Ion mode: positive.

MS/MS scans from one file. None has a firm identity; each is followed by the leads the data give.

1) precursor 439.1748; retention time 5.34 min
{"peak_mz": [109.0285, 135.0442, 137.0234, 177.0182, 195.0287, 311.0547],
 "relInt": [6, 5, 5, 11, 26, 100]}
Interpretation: Main product ions: 311.0547 C17H11O6+, 195.0287 C9H7O5+. Tentatively millewanin G, C=C(C)C(O)Cc1c(O)c(CC=C(C)C)c2occ(-c3ccc(O)c(O)c3)c(=O)c2c1O or a related isomer (C25H26O7, [M+H]+). Estimated probability 0.51.
Ranked candidates for C25H26O7 [M+H]+: 0.06 CC(C)=CCc1c(O)c(CC=C(C)CO)c2occ(-c3ccc(O)c(O)c3)c(=O)c2c1O (in silico) | 0.04 millewanin G, C=C(C)C(O)Cc1c(O)c(CC=C(C)C)c2occ(-c3ccc(O)c(O)c3)c(=O)c2c1O | 0.03 CC(C)=CCc1c(O)c(CC=C(C)CO)c(O)c2c(=O)c(-c3ccc(O)c(O)c3)coc12 (in silico) | 0.87 none of these

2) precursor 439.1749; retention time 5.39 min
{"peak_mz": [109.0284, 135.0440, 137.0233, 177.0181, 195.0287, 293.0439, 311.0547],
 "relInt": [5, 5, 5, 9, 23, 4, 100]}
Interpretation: Fragments: 311.0547 C17H11O6+, 195.0287 C9H7O5+, 177.0181 C9H5O4+, 109.0284 C6H5O2+. Tentatively millewanin G, C=C(C)C(O)Cc1c(O)c(CC=C(C)C)c2occ(-c3ccc(O)c(O)c3)c(=O)c2c1O or a related isomer (C25H26O7, [M+H]+). Estimated probability 0.51.
Ranked candidates for C25H26O7 [M+H]+: 0.06 CC(C)=CCc1c(O)c(CC=C(C)CO)c2occ(-c3ccc(O)c(O)c3)c(=O)c2c1O (in silico) | 0.04 millewanin G, C=C(C)C(O)Cc1c(O)c(CC=C(C)C)c2occ(-c3ccc(O)c(O)c3)c(=O)c2c1O | 0.03 CC(C)=CCc1c(O)c(CC=C(C)CO)c(O)c2c(=O)c(-c3ccc(O)c(O)c3)coc12 (in silico) | 0.87 none of these

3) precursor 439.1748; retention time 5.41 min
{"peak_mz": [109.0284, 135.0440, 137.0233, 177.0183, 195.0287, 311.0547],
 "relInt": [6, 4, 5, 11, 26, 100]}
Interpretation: Fragments: 311.0547 C17H11O6+, 195.0287 C9H7O5+. Tentatively millewanin G, C=C(C)C(O)Cc1c(O)c(CC=C(C)C)c2occ(-c3ccc(O)c(O)c3)c(=O)c2c1O or a related isomer (C25H26O7, [M+H]+). Estimated probability 0.51.
Ranked candidates for C25H26O7 [M+H]+: 0.06 CC(C)=CCc1c(O)c(CC=C(C)CO)c2occ(-c3ccc(O)c(O)c3)c(=O)c2c1O (in silico) | 0.04 millewanin G, C=C(C)C(O)Cc1c(O)c(CC=C(C)C)c2occ(-c3ccc(O)c(O)c3)c(=O)c2c1O | 0.03 CC(C)=CCc1c(O)c(CC=C(C)CO)c(O)c2c(=O)c(-c3ccc(O)c(O)c3)coc12 (in silico) | 0.87 none of these

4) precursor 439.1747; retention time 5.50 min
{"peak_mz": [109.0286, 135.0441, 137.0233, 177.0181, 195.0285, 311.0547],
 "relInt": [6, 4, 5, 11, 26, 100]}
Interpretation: Main product ions: 311.0547 C17H11O6+, 195.0285 C9H7O5+, 177.0181 C9H5O4+, 137.0233 C7H5O3+, 135.0441 C8H7O2+, 109.0286 C6H5O2+. Tentatively millewanin G, C=C(C)C(O)Cc1c(O)c(CC=C(C)C)c2occ(-c3ccc(O)c(O)c3)c(=O)c2c1O or a related isomer (C25H26O7, [M+H]+). Likely class: Isoflavonoids. Estimated probability 0.51.
Ranked candidates for C25H26O7 [M+H]+: 0.06 CC(C)=CCc1c(O)c(CC=C(C)CO)c2occ(-c3ccc(O)c(O)c3)c(=O)c2c1O (in silico) | 0.04 millewanin G, C=C(C)C(O)Cc1c(O)c(CC=C(C)C)c2occ(-c3ccc(O)c(O)c3)c(=O)c2c1O | 0.03 CC(C)=CCc1c(O)c(CC=C(C)CO)c(O)c2c(=O)c(-c3ccc(O)c(O)c3)coc12 (in silico) | 0.87 none of these

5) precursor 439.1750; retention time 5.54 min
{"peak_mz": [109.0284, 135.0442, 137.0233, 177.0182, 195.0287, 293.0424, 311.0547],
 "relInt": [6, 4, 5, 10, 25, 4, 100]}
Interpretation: Fragments: 311.0547 C17H11O6+, 195.0287 C9H7O5+, 177.0182 C9H5O4+, 109.0284 C6H5O2+. Tentatively millewanin G, C=C(C)C(O)Cc1c(O)c(CC=C(C)C)c2occ(-c3ccc(O)c(O)c3)c(=O)c2c1O or a related isomer (C25H26O7, [M+H]+). Estimated probability 0.51.
Ranked candidates for C25H26O7 [M+H]+: 0.06 CC(C)=CCc1c(O)c(CC=C(C)CO)c2occ(-c3ccc(O)c(O)c3)c(=O)c2c1O (in silico) | 0.04 millewanin G, C=C(C)C(O)Cc1c(O)c(CC=C(C)C)c2occ(-c3ccc(O)c(O)c3)c(=O)c2c1O | 0.03 CC(C)=CCc1c(O)c(CC=C(C)CO)c(O)c2c(=O)c(-c3ccc(O)c(O)c3)coc12 (in silico) | 0.87 none of these

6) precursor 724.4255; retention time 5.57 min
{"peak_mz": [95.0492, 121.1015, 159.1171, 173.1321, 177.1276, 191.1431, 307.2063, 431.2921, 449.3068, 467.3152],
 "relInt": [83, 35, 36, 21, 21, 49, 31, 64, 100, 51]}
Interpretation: Assigned ions: 467.3152 C30H43O4+, 307.2063 C22H27O+, 191.1431 C13H19O+, 159.1171 C12H15+, 121.1015 C9H13+, 95.0492 C6H7O+. Tentative composition C38H62NO12+. Estimated probability 0.54.

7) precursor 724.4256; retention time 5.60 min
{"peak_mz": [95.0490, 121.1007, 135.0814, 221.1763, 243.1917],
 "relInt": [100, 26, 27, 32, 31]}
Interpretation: Likely formula C38H58O12 ([M+NH4]+, ion C38H62NO12+). A better scan would help confirm this. Estimated probability 0.91.

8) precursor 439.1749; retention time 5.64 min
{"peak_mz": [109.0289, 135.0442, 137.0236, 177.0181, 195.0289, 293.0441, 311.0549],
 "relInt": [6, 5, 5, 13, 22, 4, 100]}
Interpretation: Fragments: 311.0549 C17H11O6+, 195.0289 C9H7O5+, 177.0181 C9H5O4+, 137.0236 C7H5O3+, 135.0442 C8H7O2+, 109.0289 C6H5O2+. Tentatively millewanin G, C=C(C)C(O)Cc1c(O)c(CC=C(C)C)c2occ(-c3ccc(O)c(O)c3)c(=O)c2c1O or a related isomer (C25H26O7, [M+H]+). Estimated probability 0.51.
Ranked candidates for C25H26O7 [M+H]+: 0.06 CC(C)=CCc1c(O)c(CC=C(C)CO)c2occ(-c3ccc(O)c(O)c3)c(=O)c2c1O (in silico) | 0.04 millewanin G, C=C(C)C(O)Cc1c(O)c(CC=C(C)C)c2occ(-c3ccc(O)c(O)c3)c(=O)c2c1O | 0.03 CC(C)=CCc1c(O)c(CC=C(C)CO)c(O)c2c(=O)c(-c3ccc(O)c(O)c3)coc12 (in silico) | 0.87 none of these

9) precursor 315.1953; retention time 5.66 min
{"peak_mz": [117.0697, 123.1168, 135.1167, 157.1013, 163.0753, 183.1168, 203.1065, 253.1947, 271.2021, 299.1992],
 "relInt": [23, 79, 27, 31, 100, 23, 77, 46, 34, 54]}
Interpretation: Fragments: 253.1947 C19H25+, 203.1065 C13H15O2+, 163.0753 C10H11O2+, 157.1013 C12H13+, 135.1167 C10H15+, 123.1168 C9H15+. Likely formula C20H26O3 ([M+H]+, ion C20H27O3+). Estimated probability 0.77.

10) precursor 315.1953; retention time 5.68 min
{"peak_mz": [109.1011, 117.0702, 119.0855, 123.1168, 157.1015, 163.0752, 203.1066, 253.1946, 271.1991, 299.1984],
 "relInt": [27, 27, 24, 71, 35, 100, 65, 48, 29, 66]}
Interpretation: Likely formula C20H26O3 ([M+H]+, ion C20H27O3+). Estimated probability 0.77.

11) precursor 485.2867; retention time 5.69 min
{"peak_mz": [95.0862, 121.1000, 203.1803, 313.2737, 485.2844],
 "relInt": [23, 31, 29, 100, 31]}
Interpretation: Assigned ions: 313.2737 C19H37O3+, 203.1803 C15H23+. A weak lead: LPG 16:0, C22H45O9P, [M+H]+. Estimated probability 0.56.

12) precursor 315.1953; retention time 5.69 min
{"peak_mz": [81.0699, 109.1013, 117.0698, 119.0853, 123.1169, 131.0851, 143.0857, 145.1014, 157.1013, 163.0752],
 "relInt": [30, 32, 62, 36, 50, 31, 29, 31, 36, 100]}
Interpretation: Assigned ions: 163.0752 C10H11O2+, 157.1013 C12H13+, 123.1169 C9H15+, 117.0698 C9H9+. Likely formula C20H26O3 ([M+H]+, ion C20H27O3+). Estimated probability 0.77.

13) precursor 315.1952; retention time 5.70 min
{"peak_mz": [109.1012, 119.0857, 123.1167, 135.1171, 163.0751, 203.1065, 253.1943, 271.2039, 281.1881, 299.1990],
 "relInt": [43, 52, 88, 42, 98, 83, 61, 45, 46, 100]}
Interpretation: Fragments: 253.1943 C19H25+, 203.1065 C13H15O2+, 163.0751 C10H11O2+, 123.1167 C9H15+. Likely formula C20H26O3 ([M+H]+, ion C20H27O3+). Estimated probability 0.76.

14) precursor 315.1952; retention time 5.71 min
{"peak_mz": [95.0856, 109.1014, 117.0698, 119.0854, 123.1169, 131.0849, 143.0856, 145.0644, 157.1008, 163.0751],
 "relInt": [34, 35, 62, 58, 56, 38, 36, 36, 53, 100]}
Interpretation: Assigned ions: 163.0751 C10H11O2+, 117.0698 C9H9+. Likely formula C20H26O3 ([M+H]+, ion C20H27O3+). Estimated probability 0.77.

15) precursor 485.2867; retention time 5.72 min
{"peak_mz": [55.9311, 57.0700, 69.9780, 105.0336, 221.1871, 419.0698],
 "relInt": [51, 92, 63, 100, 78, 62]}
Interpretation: Tentative composition C22H46O9P+. A better scan would help confirm this. Some main peaks are unassigned, so the spectrum may be mixed.

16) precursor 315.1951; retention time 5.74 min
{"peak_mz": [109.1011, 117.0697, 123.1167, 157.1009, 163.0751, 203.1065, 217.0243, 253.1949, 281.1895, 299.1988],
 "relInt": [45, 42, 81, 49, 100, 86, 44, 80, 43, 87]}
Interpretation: Peaks explained: 253.1949 C19H25+, 203.1065 C13H15O2+, 163.0751 C10H11O2+, 123.1167 C9H15+. Likely formula C20H26O3 ([M+H]+, ion C20H27O3+). Likely class: Prenol lipids. Estimated probability 0.76.

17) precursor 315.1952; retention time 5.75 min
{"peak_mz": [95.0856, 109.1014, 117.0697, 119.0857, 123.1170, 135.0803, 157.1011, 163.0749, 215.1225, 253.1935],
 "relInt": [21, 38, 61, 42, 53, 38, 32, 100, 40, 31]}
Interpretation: Fragments: 163.0749 C10H11O2+, 123.1170 C9H15+, 119.0857 C9H11+, 117.0697 C9H9+. Likely formula C20H26O3 ([M+H]+, ion C20H27O3+). Likely class: Prenol lipids. Estimated probability 0.75.

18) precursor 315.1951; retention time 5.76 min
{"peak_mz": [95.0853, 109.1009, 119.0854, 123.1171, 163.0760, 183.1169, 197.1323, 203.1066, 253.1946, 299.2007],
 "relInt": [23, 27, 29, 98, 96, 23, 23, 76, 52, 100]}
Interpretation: Fragment formulas: 203.1066 C13H15O2+, 163.0760 C10H11O2+, 123.1171 C9H15+. Likely formula C20H26O3 ([M+H]+, ion C20H27O3+). Likely class: Prenol lipids. Estimated probability 0.74.

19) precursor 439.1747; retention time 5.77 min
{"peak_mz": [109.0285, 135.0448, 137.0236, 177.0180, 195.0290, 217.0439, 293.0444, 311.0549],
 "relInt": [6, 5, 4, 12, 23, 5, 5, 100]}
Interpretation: Fragment formulas: 311.0549 C17H11O6+, 293.0444 C17H9O5+, 195.0290 C9H7O5+, 177.0180 C9H5O4+, 135.0448 C8H7O2+, 109.0285 C6H5O2+. Tentatively millewanin G, C=C(C)C(O)Cc1c(O)c(CC=C(C)C)c2occ(-c3ccc(O)c(O)c3)c(=O)c2c1O or a related isomer (C25H26O7, [M+H]+). Estimated probability 0.51.
Ranked candidates for C25H26O7 [M+H]+: 0.06 CC(C)=CCc1c(O)c(CC=C(C)CO)c2occ(-c3ccc(O)c(O)c3)c(=O)c2c1O (in silico) | 0.04 millewanin G, C=C(C)C(O)Cc1c(O)c(CC=C(C)C)c2occ(-c3ccc(O)c(O)c3)c(=O)c2c1O | 0.03 CC(C)=CCc1c(O)c(CC=C(C)CO)c(O)c2c(=O)c(-c3ccc(O)c(O)c3)coc12 (in silico) | 0.87 none of these

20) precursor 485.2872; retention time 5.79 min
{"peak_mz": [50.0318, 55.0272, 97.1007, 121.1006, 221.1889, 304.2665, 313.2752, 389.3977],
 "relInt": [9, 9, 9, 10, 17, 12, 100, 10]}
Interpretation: Fragment formulas: 121.1006 C9H13+, 97.1007 C7H13+. Tentative composition C22H46O9P+.

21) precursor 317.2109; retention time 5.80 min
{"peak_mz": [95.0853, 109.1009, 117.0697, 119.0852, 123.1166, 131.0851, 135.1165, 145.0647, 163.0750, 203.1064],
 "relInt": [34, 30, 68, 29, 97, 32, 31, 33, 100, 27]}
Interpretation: Fragment formulas: 163.0750 C10H11O2+, 123.1166 C9H15+, 117.0697 C9H9+, 95.0853 C7H11+. Tentatively Helioscopinolide a, CC1=C2C=C3CCC4C(C)(C)C(O)CCC4(C)C3CC2OC1=O or a related isomer (C20H28O3, [M+H]+). Likely class: Prenol lipids. Estimated probability 0.50.
Ranked candidates for C20H28O3 [M+H]+: 0.35 Helioscopinolide a, CC1=C2C=C3CCC4C(C)(C)C(O)CCC4(C)C3CC2OC1=O | 0.04 C=C1C(=O)OC2C3=CCC4C(C)(C)C(O)CCC4(C)C3CCC12 | 0.61 none of these

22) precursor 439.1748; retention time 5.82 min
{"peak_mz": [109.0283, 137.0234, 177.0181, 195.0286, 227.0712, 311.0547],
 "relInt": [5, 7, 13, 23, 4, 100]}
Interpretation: Peaks explained: 311.0547 C17H11O6+, 195.0286 C9H7O5+, 177.0181 C9H5O4+, 137.0234 C7H5O3+. Tentatively millewanin G, C=C(C)C(O)Cc1c(O)c(CC=C(C)C)c2occ(-c3ccc(O)c(O)c3)c(=O)c2c1O or a related isomer (C25H26O7, [M+H]+). Estimated probability 0.51.
Ranked candidates for C25H26O7 [M+H]+: 0.06 CC(C)=CCc1c(O)c(CC=C(C)CO)c2occ(-c3ccc(O)c(O)c3)c(=O)c2c1O (in silico) | 0.04 millewanin G, C=C(C)C(O)Cc1c(O)c(CC=C(C)C)c2occ(-c3ccc(O)c(O)c3)c(=O)c2c1O | 0.03 CC(C)=CCc1c(O)c(CC=C(C)CO)c(O)c2c(=O)c(-c3ccc(O)c(O)c3)coc12 (in silico) | 0.87 none of these

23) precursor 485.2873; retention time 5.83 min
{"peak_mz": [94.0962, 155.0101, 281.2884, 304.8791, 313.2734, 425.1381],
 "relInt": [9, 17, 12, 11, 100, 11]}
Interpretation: Main product ions: 313.2734 C19H37O3+, 155.0101 C3H8O5P+. A weak lead: LPG 16:0, C22H45O9P, [M+H]+. Estimated probability 0.57.

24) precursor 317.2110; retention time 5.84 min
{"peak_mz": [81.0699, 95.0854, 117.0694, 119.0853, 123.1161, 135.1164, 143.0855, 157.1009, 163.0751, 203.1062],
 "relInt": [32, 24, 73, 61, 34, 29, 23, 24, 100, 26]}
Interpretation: Peaks explained: 163.0751 C10H11O2+, 123.1161 C9H15+, 119.0853 C9H11+, 117.0694 C9H9+. Tentatively Helioscopinolide a, CC1=C2C=C3CCC4C(C)(C)C(O)CCC4(C)C3CC2OC1=O or a related isomer (C20H28O3, [M+H]+). Estimated probability 0.50.
Ranked candidates for C20H28O3 [M+H]+: 0.35 Helioscopinolide a, CC1=C2C=C3CCC4C(C)(C)C(O)CCC4(C)C3CC2OC1=O | 0.04 C=C1C(=O)OC2C3=CCC4C(C)(C)C(O)CCC4(C)C3CCC12 | 0.61 none of these

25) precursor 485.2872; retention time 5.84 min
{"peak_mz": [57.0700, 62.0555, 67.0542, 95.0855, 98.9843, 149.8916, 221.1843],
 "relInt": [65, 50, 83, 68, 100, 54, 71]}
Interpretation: Assigned ions: 98.9843 H4O4P+, 95.0855 C7H11+, 67.0542 C5H7+, 57.0700 C4H9+. A weak lead: LPG 16:0, C22H45O9P, [M+H]+. Estimated probability 0.63.

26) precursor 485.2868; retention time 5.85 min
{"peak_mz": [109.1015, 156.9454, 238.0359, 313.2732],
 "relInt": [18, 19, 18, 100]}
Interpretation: Main product ions: 313.2732 C19H37O3+, 109.1015 C8H13+. Probably LPG 16:0, C22H45O9P, as [M+H]+. Estimated probability 0.82.

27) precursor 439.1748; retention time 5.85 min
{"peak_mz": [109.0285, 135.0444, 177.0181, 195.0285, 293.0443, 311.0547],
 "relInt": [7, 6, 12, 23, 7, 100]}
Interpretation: Peaks explained: 311.0547 C17H11O6+, 293.0443 C17H9O5+, 195.0285 C9H7O5+, 177.0181 C9H5O4+. Tentatively millewanin G, C=C(C)C(O)Cc1c(O)c(CC=C(C)C)c2occ(-c3ccc(O)c(O)c3)c(=O)c2c1O or a related isomer (C25H26O7, [M+H]+). Likely class: Isoflavonoids. Estimated probability 0.51.
Ranked candidates for C25H26O7 [M+H]+: 0.06 CC(C)=CCc1c(O)c(CC=C(C)CO)c2occ(-c3ccc(O)c(O)c3)c(=O)c2c1O (in silico) | 0.04 millewanin G, C=C(C)C(O)Cc1c(O)c(CC=C(C)C)c2occ(-c3ccc(O)c(O)c3)c(=O)c2c1O | 0.03 CC(C)=CCc1c(O)c(CC=C(C)CO)c(O)c2c(=O)c(-c3ccc(O)c(O)c3)coc12 (in silico) | 0.87 none of these

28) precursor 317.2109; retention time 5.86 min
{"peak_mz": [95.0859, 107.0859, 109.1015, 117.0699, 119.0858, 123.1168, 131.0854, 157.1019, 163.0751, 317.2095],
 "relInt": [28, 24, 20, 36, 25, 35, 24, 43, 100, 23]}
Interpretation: Assigned ions: 163.0751 C10H11O2+, 157.1019 C12H13+, 117.0699 C9H9+. Likely formula C20H28O3 ([M+H]+, ion C20H29O3+). Estimated probability 0.87.
Ranked candidates for C20H28O3 [M+H]+: 0.36 Helioscopinolide a, CC1=C2C=C3CCC4C(C)(C)C(O)CCC4(C)C3CC2OC1=O | 0.64 none of these

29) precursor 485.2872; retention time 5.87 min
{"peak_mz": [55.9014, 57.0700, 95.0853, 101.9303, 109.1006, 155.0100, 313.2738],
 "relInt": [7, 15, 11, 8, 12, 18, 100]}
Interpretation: Main product ions: 313.2738 C19H37O3+, 155.0100 C3H8O5P+. A weak lead: LPG 16:0, C22H45O9P, [M+H]+. Estimated probability 0.67.

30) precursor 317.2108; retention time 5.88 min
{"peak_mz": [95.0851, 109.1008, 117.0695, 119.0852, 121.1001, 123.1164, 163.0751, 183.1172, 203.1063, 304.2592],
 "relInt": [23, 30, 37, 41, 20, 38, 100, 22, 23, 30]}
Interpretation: Fragment formulas: 163.0751 C10H11O2+, 123.1164 C9H15+, 119.0852 C9H11+, 117.0695 C9H9+. Tentative composition C20H29O3+. Estimated probability 0.81.
Ranked candidates for C20H28O3 [M+H]+: 0.17 Helioscopinolide a, CC1=C2C=C3CCC4C(C)(C)C(O)CCC4(C)C3CC2OC1=O | 0.83 none of these
